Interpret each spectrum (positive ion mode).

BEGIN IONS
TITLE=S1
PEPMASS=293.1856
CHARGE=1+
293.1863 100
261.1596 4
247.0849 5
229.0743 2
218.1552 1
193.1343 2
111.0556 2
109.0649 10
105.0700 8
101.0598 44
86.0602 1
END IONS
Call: Best ion formula, uncertain: C16H25N2O3+. tR 188 s.
Peaks: 101.0598: C5H9O2+ (C11H16N2O lost); 105.0700: C8H9+ (C8H16N2O3 lost); 109.0649: C7H9O+ (C9H16N2O2 lost); 193.1343: C11H17N2O+ (C5H8O2 lost); 261.1596: C15H21N2O2+ (CH4O lost); 293.1863: C16H25N2O3+ (precursor)

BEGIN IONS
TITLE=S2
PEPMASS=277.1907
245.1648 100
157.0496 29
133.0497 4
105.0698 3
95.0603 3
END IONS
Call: Best ion formula, uncertain: C16H25N2O2+. tR 193 s.
Peaks: 245.1648: C15H21N2O+ (CH4O lost)

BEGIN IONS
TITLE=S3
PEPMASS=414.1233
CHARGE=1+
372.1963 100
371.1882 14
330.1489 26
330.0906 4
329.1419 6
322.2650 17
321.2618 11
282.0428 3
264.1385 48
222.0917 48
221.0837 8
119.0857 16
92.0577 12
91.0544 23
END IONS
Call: Fragments with one fitting formula: 119.0857 C9H11+, 91.0544 C7H7+. tR 301 s.

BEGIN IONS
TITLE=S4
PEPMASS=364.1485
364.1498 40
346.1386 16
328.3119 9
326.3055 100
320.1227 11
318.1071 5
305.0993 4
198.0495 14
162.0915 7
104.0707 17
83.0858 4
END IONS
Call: Neutral losses: H2O to 346.1386. Fragments with one fitting formula: 104.0707 C4H10NO2+. tR 305 s.

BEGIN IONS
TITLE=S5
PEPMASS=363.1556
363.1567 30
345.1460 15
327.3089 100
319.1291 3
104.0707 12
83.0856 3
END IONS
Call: Best ion formula, uncertain: C20H25ClNO3+. What was isolated is the M+1 isotope of that ion. tR 305 s.

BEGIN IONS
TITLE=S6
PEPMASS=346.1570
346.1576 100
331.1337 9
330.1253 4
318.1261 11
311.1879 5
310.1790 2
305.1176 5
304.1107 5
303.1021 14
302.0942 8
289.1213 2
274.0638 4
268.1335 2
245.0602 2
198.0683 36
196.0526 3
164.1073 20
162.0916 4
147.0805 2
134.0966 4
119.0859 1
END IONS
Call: Likely formula C20H24ClNO2 ([M+H]+, ion C20H25ClNO2+). tR 314 s.
Chance of each structure for C20H24ClNO2 [M+H]+: CC1=CC(=O)C(C(C)C)=CC1=Nc1cc(C(C)C)c(O)c(Cl)c1C (in silico): 11%; none of these: 89%
Peaks: 119.0859: C9H11+; 134.0966: C9H12N+; 147.0805: C10H11O+ (C10H14ClNO lost); 162.0916: C10H12NO+ (C10H13ClO lost); 164.1073: C10H14NO+ (C10H11ClO lost); 196.0526: C10H11ClNO+ (C10H14O lost); 198.0683: C10H13ClNO+ (C10H12O lost); 268.1335: C17H18NO2+ (C3H7Cl lost); 274.0638: C15H13ClNO2+ (C5H12 lost); 302.0942: C17H17ClNO2+ (C3H8 lost); 303.1021: C17H18ClNO2+•; 304.1107: C17H19ClNO2+ (C3H6 lost); 305.1176: C17H20ClNO2+•; 311.1879: C20H25NO2+•; 318.1261: C18H21ClNO2+ (C2H4 lost); 330.1253: C19H21ClNO2+ (CH4 lost); 331.1337: C19H22ClNO2+•; 346.1576: C20H25ClNO2+ (precursor)

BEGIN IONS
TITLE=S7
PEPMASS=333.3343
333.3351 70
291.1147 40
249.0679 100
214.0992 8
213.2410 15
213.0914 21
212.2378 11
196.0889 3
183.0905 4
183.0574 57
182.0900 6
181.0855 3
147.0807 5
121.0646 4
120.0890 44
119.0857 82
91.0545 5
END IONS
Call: Composition C23H42N+; not identified further. What was isolated is the M+1 isotope of that ion. tR 320 s.

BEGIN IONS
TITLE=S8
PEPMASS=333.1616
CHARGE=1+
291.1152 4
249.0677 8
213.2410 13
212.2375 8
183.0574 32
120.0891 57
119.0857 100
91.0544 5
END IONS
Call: Fragments with one fitting formula: 119.0857 C9H11+, 91.0544 C7H7+. tR 324 s.

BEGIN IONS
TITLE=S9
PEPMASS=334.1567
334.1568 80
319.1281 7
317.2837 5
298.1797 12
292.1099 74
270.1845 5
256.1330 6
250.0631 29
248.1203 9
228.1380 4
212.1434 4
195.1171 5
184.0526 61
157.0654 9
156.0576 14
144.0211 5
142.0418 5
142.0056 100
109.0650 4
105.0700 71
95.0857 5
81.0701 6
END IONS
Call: Likely formula C19H24ClNO2 ([M+H]+, ion C19H25ClNO2+). tR 339 s.
Peaks: 81.0701: C6H9+; 95.0857: C7H11+; 105.0700: C8H9+; 109.0650: C7H9O+; 142.0056: C6H5ClNO+ (C13H20O lost); 142.0418: C7H9ClN+ (C12H16O2 lost); 144.0211: C6H7ClNO+ (C13H18O lost); 156.0576: C8H11ClN+ (C11H14O2 lost); 157.0654: C11H9O+ (C8H16ClNO lost); 184.0526: C9H11ClNO+ (C10H14O lost); 195.1171: C15H15+ (C4H10ClNO2 lost); 248.1203: C15H19ClN+ (C4H6O2 lost); 250.0631: C13H13ClNO2+ (C6H12 lost); 256.1330: C16H18NO2+ (C3H7Cl lost); 270.1845: C18H24NO+ (CHClO lost); 292.1099: C16H19ClNO2+ (C3H6 lost); 298.1797: C19H24NO2+ (HCl lost); 334.1568: C19H25ClNO2+ (precursor)

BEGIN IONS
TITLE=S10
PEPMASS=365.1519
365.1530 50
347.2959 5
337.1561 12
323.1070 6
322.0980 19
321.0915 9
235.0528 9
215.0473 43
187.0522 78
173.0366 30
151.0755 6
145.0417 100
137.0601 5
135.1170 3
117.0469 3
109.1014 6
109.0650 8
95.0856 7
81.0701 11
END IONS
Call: Candidate ion formulas, none certain: C19H26O5P+ 0.18. Fragments with one fitting formula: 137.0601 C8H9O2+, 109.1014 C8H13+, 109.0650 C7H9O+, 95.0856 C7H11+, 81.0701 C6H9+. tR 339 s.

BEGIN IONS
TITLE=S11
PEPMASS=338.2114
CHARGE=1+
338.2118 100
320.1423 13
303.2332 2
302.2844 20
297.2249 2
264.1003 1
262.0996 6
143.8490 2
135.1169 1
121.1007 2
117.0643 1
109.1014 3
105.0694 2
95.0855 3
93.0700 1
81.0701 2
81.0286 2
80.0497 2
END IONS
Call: Best ion formula, uncertain: C22H28NO2+. This ion alone may not settle the call. tR 340 s.

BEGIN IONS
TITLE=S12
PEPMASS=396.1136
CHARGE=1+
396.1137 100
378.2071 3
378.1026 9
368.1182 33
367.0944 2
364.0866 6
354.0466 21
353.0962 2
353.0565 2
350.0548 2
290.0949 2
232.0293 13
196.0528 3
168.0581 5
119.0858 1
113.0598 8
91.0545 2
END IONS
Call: Neutral losses: H2O to 378.1026, CO to 368.1182, CH4O to 364.0866. Fragments with one fitting formula: 113.0598 C6H9O2+, 91.0545 C7H7+. tR 352 s.

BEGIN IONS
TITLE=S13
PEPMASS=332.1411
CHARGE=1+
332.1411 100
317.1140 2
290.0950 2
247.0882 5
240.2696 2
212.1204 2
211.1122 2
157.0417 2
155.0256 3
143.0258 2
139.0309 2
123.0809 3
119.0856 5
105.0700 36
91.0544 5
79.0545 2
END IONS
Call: Candidate ion formulas, none certain: C19H23ClNO2+ 0.55; C18H23NO3P+ 0.43. Top candidate: [M+H]+ of C19H22ClNO2. If C19H23ClNO2+: peaks explained: 290.0950 C16H17ClNO2+, 247.0882 C15H16ClO+, 212.1204 C12H19ClN+, 211.1122 C15H15O+, 157.0417 C8H10ClO+, 155.0256 C8H8ClO+, 143.0258 C7H8ClO+, 139.0309 C8H8Cl+, 123.0809 C8H11O+, 119.0856 C9H11+, 105.0700 C8H9+, 91.0544 C7H7+, 79.0545 C6H7+. tR 360 s.

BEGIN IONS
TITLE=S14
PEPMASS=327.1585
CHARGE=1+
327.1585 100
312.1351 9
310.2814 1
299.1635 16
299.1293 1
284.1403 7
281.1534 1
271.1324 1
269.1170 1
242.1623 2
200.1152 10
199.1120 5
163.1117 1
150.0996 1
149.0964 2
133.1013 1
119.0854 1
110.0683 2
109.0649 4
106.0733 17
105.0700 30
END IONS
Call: Candidate ion formulas, none certain: C12H27N2O6S+ 0.25. Neutral losses: CO to 299.1635. Fragments with one fitting formula: 149.0964 C10H13O+, 109.0649 C7H9O+, 105.0700 C8H9+. tR 361 s.

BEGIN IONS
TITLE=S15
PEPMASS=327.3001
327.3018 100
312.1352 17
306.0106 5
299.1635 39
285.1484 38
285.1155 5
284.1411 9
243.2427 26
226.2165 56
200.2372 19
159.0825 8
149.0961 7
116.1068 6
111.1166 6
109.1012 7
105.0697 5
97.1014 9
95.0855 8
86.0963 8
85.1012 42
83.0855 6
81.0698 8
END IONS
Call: Best ion formula, uncertain: C19H39N2O2+. tR 372 s.
Peaks: 81.0698: C6H9+; 83.0855: C6H11+; 85.1012: C6H13+; 86.0963: C5H12N+; 95.0855: C7H11+; 97.1014: C7H13+; 105.0697: C8H9+; 109.1012: C8H13+; 111.1166: C8H15+; 116.1068: C6H14NO+; 149.0961: C10H13O+ (C9H26N2O lost); 200.2372: C13H30N+ (C6H9NO2 lost); 226.2165: C14H28NO+ (C5H11NO lost); 243.2427: C14H31N2O+ (C5H8O lost); 327.3018: C19H39N2O2+ (precursor)

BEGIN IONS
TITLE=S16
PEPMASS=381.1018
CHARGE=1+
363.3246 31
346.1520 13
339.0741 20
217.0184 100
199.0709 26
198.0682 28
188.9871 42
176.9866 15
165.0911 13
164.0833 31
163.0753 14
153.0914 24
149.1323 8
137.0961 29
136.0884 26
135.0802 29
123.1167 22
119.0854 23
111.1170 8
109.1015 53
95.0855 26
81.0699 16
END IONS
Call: Candidate ion formulas, none certain: C20H23Cl2O3+ 0.09. Fragments with one fitting formula: 153.0914 C9H13O2+, 149.1323 C11H17+, 137.0961 C9H13O+, 135.0802 C9H11O+, 123.1167 C9H15+, 119.0854 C9H11+, 111.1170 C8H15+, 109.1015 C8H13+, 95.0855 C7H11+, 81.0699 C6H9+. tR 388 s.

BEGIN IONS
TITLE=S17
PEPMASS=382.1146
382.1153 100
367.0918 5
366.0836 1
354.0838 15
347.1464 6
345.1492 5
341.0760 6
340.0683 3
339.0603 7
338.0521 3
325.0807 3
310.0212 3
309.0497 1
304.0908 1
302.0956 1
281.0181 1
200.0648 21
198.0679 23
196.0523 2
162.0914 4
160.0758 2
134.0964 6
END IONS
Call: Candidate ion formulas, none certain: C18H24NO4S2+ 0.10. Neutral losses: C2H4 to 354.0838, C3H6 to 340.0683. Fragments with one fitting formula: 134.0964 C9H12N+. tR 390 s.

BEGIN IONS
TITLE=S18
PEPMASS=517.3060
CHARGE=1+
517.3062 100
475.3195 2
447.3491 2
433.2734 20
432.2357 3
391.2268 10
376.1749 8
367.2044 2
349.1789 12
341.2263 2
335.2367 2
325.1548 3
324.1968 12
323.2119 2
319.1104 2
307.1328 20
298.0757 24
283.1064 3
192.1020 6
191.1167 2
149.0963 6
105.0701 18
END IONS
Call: Fragments with one fitting formula: 149.0963 C10H13O+, 105.0701 C8H9+. tR 391 s.

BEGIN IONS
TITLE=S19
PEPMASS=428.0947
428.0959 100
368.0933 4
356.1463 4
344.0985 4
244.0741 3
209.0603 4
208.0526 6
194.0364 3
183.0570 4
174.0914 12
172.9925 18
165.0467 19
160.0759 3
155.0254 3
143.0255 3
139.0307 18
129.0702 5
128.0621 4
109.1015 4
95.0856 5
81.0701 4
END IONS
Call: Candidate ion formulas, none certain: C14H23NO12P+ 0.25. Fragments with one fitting formula: 129.0702 C10H9+, 109.1015 C8H13+, 95.0856 C7H11+, 81.0701 C6H9+. tR 392 s.

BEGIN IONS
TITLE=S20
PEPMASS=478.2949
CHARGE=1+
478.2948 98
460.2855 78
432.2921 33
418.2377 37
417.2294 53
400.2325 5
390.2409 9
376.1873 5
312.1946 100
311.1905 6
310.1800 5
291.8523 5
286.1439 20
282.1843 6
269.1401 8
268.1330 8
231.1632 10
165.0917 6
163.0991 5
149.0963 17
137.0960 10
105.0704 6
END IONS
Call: Likely formula C30H39NO4 ([M+H]+, ion C30H40NO4+). tR 395 s.
Peaks: 105.0704: C8H9+; 137.0960: C9H13O+; 149.0963: C10H13O+; 165.0917: C10H13O2+; 268.1330: C17H18NO2+; 282.1843: C19H24NO+ (C11H16O3 lost); 286.1439: C17H20NO3+ (C13H20O lost); 310.1800: C20H24NO2+ (C10H16O2 lost); 417.2294: C27H31NO3+•; 418.2377: C27H32NO3+ (C3H8O lost); 460.2855: C30H38NO3+ (H2O lost); 478.2948: C30H40NO4+ (precursor)

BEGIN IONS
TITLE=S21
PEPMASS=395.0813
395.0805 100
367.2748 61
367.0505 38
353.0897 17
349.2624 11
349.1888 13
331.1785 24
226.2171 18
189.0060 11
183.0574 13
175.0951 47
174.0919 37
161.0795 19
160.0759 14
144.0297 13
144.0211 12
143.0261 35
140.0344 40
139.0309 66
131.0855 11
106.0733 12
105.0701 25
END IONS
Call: Neutral losses: C2H4 to 367.0505. Fragments with one fitting formula: 140.0344 C6H6NO3+, 131.0855 C10H11+, 105.0701 C8H9+. tR 401 s.

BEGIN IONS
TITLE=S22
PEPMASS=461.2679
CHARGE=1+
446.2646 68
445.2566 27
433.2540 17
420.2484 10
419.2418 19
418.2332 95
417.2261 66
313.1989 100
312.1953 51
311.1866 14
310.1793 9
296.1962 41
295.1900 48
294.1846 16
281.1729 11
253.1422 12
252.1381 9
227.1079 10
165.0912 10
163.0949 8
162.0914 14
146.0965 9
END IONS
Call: Best ion formula, uncertain: C30H37O4+. This ion alone may not settle the call. tR 414 s.

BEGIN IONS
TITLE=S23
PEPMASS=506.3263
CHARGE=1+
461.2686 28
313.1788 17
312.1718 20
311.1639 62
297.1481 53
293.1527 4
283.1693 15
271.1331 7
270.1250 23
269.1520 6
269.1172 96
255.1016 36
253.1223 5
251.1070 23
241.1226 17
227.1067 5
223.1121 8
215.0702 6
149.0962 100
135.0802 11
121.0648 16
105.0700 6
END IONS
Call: Candidate ion formulas, none certain: C32H44NO4+ 0.85. If C32H44NO4+: assigned ions: 461.2686 C30H37O4+, 313.1788 C20H25O3+, 311.1639 C20H23O3+, 297.1481 C19H21O3+, 293.1527 C20H21O2+, 283.1693 C19H23O2+, 271.1331 C17H19O3+, 269.1172 C17H17O3+, 255.1016 C16H15O3+, 253.1223 C17H17O2+, 251.1070 C17H15O2+, 241.1226 C16H17O2+, 227.1067 C15H15O2+, 223.1121 C16H15O+, 215.0702 C13H11O3+, 149.0962 C10H13O+, 135.0802 C9H11O+, 121.0648 C8H9O+, 105.0700 C8H9+. Neutral losses: C2H7N to 461.2686. tR 424 s.

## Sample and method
Organism: Homo sapiens
MS platform: Q Exactive
Clinical group: no disease reported
Method: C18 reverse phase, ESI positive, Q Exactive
Extract: methanol-water (1:1)
Material: tooth powder
Data set: phase2 1000 teeth
